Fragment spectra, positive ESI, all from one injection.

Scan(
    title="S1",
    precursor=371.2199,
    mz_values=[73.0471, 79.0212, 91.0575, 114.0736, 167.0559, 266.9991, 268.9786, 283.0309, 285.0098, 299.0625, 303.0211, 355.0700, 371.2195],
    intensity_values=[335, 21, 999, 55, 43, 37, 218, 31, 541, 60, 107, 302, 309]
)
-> Reads as siloxane background ion. (p = 0.95). Elutes at 10.2 min.

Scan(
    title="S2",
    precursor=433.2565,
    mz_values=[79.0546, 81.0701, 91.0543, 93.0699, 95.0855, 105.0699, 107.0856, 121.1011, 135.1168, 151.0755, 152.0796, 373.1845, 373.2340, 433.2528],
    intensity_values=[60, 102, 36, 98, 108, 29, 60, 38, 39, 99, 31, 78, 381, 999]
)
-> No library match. Formula candidates: C23H38NaO6+ 0.36. Precursor loses C2H4O2 to 373.2340. Low-mass fragments fit 151.0755 C9H11O2+, 135.1168 C10H15+, 107.0856 C8H11+, 105.0699 C8H9+, 95.0855 C7H11+, 93.0699 C7H9+, 91.0543 C7H7+, 81.0701 C6H9+, 79.0546 C6H7+. Elutes at 10.3 min.

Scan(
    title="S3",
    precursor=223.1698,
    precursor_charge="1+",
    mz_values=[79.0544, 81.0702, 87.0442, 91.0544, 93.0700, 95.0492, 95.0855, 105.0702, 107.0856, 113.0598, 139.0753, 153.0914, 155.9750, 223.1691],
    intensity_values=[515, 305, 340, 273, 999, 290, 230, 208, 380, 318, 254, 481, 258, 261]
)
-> A weak lead: FA 14:3, C14H22O2, [M+H]+. (p = 0.66). Elutes at 10.4 min.
Peak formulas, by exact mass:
- m/z 223.1691 C14H23O2+ precursor
- m/z 153.0914 C9H13O2+ (C5H10 lost)
- m/z 139.0753 C8H11O2+ (C6H12 lost)
- m/z 113.0598 C6H9O2+
- m/z 107.0856 C8H11+
- m/z 105.0702 C8H9+
- m/z 95.0855 C7H11+
- m/z 95.0492 C6H7O+
- m/z 93.0700 C7H9+
- m/z 91.0544 C7H7+
- m/z 87.0442 C4H7O2+
- m/z 81.0702 C6H9+
- m/z 79.0544 C6H7+

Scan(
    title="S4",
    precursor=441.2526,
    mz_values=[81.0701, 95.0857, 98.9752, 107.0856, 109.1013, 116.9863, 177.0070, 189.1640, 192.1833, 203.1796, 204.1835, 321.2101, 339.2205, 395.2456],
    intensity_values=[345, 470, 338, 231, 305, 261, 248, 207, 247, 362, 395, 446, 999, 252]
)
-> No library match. Formula: undetermined. Low-mass fragments fit 109.1013 C8H13+, 107.0856 C8H11+, 95.0857 C7H11+, 81.0701 C6H9+. Elutes at 10.5 min.

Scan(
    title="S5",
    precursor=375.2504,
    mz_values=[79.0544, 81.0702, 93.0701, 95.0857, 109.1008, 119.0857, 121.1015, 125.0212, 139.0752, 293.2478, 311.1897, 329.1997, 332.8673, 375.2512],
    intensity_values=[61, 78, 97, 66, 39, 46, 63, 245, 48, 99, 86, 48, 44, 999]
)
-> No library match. Formula: undetermined. Low-mass fragments fit 119.0857 C9H11+, 109.1008 C8H13+, 95.0857 C7H11+, 93.0701 C7H9+, 81.0702 C6H9+, 79.0544 C6H7+. Elutes at 10.5 min.

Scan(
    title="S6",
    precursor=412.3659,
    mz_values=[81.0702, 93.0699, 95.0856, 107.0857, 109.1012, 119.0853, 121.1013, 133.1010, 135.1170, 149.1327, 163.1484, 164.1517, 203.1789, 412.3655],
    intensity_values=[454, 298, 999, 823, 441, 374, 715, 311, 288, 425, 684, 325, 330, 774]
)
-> Composition C29H47O+; not identified further. The selected precursor is its M+1 isotope peak. (p = 0.98). Elutes at 10.6 min.

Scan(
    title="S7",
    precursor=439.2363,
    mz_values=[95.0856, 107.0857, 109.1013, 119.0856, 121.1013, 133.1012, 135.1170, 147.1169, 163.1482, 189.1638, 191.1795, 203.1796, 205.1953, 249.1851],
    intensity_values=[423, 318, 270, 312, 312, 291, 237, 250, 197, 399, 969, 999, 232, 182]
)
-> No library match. Formula candidates: C20H39O8S+ 0.15. Low-mass fragments fit 163.1482 C12H19+, 147.1169 C11H15+, 135.1170 C10H15+, 133.1012 C10H13+, 119.0856 C9H11+, 109.1013 C8H13+, 107.0857 C8H11+, 95.0856 C7H11+. Elutes at 10.6 min.

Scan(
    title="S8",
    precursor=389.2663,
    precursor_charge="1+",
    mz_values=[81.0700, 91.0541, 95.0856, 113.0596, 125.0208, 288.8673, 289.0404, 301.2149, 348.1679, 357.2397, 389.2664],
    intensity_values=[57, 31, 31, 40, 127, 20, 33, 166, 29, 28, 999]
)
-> Ion formula probably C22H38NaO4+. (p = 0.68). Elutes at 10.6 min.
Peak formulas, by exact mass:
- m/z 389.2664 C22H38NaO4+ precursor
- m/z 357.2397 C21H34NaO3+ (CH4O lost)
- m/z 301.2149 C18H30NaO2+ (C4H8O2 lost)
- m/z 125.0208 C4H6NaO3+
- m/z 113.0596 C6H9O2+
- m/z 95.0856 C7H11+
- m/z 91.0541 C7H7+
- m/z 81.0700 C6H9+

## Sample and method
Organisms in the study include: Homo sapiens, Solanum lycopersicum
Instrument: Q Exactive
Extract: 70/30 methanol/water, SPE
Method: C18-polar chromatography, positive mode, Q Exactive
Material: mixture of extracts
Group: mixture percent fecal 1_fecal 2_tomato_serum: 50_0_50_0
Title: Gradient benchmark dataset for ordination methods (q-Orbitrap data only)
Tags: non-targeted LC-MS/MS, metabolomics, Benchmarking dataset, Gradient benchmarking dataset
